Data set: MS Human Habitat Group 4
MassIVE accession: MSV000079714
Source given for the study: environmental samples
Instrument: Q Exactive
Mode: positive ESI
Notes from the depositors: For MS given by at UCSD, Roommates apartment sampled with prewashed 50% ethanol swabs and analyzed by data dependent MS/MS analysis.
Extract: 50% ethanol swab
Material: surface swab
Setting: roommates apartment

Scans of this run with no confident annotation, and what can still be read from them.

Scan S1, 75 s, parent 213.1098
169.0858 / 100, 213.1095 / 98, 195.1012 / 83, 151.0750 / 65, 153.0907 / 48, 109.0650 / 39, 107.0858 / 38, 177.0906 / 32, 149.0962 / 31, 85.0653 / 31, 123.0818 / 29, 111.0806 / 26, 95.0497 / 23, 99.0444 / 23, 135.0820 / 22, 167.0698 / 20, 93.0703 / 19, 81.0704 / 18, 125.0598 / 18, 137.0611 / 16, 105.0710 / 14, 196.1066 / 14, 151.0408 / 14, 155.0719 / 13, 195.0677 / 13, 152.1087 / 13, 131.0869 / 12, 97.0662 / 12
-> Best ion formula, uncertain: C9H18NaO4+. The call may need more than this one scan.

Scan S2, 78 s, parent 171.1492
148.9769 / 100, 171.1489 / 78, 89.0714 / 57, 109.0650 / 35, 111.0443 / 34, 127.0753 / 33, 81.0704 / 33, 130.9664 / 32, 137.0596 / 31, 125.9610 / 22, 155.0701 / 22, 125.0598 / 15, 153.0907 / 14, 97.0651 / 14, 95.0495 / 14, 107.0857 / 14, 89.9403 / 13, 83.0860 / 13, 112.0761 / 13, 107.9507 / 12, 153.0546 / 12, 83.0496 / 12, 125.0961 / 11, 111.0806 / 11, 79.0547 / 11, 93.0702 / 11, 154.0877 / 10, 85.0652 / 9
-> Best ion formula, uncertain: C9H19N2O+. Much of the strong signal is not assigned to this ion.

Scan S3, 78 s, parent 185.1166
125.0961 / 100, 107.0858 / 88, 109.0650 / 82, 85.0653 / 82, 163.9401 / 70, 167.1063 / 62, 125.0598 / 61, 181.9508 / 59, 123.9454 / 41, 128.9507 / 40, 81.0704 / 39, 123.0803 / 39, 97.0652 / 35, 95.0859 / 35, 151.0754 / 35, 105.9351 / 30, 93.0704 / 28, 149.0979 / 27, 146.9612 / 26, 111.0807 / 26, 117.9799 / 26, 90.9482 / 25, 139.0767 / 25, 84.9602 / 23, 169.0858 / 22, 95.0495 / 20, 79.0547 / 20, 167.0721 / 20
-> Losses from the precursor: H2O to 167.1063, C2H4O2 to 125.0961. Low-mass fragments fit 125.0598 C7H9O2+, 111.0807 C7H11O+, 109.0650 C7H9O+, 107.0858 C8H11+, 97.0652 C6H9O+, 95.0859 C7H11+, 95.0495 C6H7O+, 93.0704 C7H9+, 85.0653 C5H9O+, 81.0704 C6H9+, 79.0547 C6H7+. No formula scored well. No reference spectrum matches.

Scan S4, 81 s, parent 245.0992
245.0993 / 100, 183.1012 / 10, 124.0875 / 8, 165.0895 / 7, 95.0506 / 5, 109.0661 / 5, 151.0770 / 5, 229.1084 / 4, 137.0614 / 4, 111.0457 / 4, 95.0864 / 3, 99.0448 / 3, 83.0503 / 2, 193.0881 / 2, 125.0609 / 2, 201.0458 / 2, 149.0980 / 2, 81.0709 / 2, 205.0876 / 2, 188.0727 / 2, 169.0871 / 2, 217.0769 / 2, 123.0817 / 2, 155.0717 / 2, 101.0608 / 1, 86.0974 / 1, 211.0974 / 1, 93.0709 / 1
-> Low-mass fragments fit 95.0864 C7H11+. No formula scored well. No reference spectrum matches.

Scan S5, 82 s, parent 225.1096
225.1093 / 100 C10H18NaO4+ (precursor), 100.1124 / 38, 103.0756 / 35 C5H11O2+, 209.1410 / 24, 89.0601 / 16 C4H9O2+, 209.1673 / 12, 133.0858 / 9, 207.0991 / 8 C10H16NaO3+, 149.0962 / 5 C10H13O+, 85.0653 / 5 C5H9O+, 147.1031 / 5, 95.0496 / 4 C6H7O+, 109.0651 / 4 C7H9O+, 99.0454 / 3, 167.1066 / 3 C10H15O2+, 207.1375 / 3, 90.9770 / 3, 107.0870 / 3, 181.0517 / 2, 83.0860 / 2 C6H11+, 121.0650 / 2 C8H9O+, 141.0905 / 2 C8H13O2+, 123.0804 / 2 C8H11O+, 151.0756 / 2 C9H11O2+, 93.0703 / 2 C7H9+, 209.1200 / 2, 155.0703 / 2 C8H11O3+, 167.0721 / 2
-> Ion C10H18NaO4+, likely [M+Na]+ of C10H18O4; structure open. Confidence 0.75.

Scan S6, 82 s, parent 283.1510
283.1508 / 100 C13H24NaO5+ (precursor), 89.0602 / 48 C4H9O2+, 239.1486 / 40, 133.0860 / 30, 177.1125 / 5 C8H17O4+, 279.0118 / 4, 151.0966 / 4 C6H15O4+, 279.9739 / 3, 225.1133 / 3, 265.1458 / 2, 87.0454 / 2, 239.1253 / 2 C11H20NaO4+, 99.0456 / 2, 195.1250 / 2, 261.0052 / 2, 216.9942 / 2
-> Best ion formula, uncertain: C13H24NaO5+. The call may need more than this one scan. Confidence 0.62.

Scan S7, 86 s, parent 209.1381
103.0756 / 100 C5H11O2+, 89.0601 / 62 C4H9O2+, 133.0859 / 22, 209.1380 / 11 C9H21O5+ (precursor), 104.0790 / 8, 148.1126 / 7, 151.0752 / 7, 147.1014 / 7 C7H15O3+, 149.0597 / 6, 109.0648 / 5 C7H9O+, 149.0978 / 4
-> Tentatively COCCOCCOCCOCCO (C9H20O5, [M+H]+). Confidence 0.53.
Possible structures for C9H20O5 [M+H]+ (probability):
COCCOCCOCCOCCO 0.53
none of these 0.47

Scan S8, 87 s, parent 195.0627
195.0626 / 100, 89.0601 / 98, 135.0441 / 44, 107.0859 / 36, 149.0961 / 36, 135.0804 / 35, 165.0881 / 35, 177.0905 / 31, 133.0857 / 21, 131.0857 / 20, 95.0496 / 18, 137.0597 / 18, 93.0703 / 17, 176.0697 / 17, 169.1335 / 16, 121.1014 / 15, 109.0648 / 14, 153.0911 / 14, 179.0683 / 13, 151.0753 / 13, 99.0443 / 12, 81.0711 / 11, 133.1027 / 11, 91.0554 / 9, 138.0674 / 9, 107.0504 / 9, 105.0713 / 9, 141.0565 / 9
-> Composition C8H12NaO4+; not identified further. This ion alone may not settle the call.
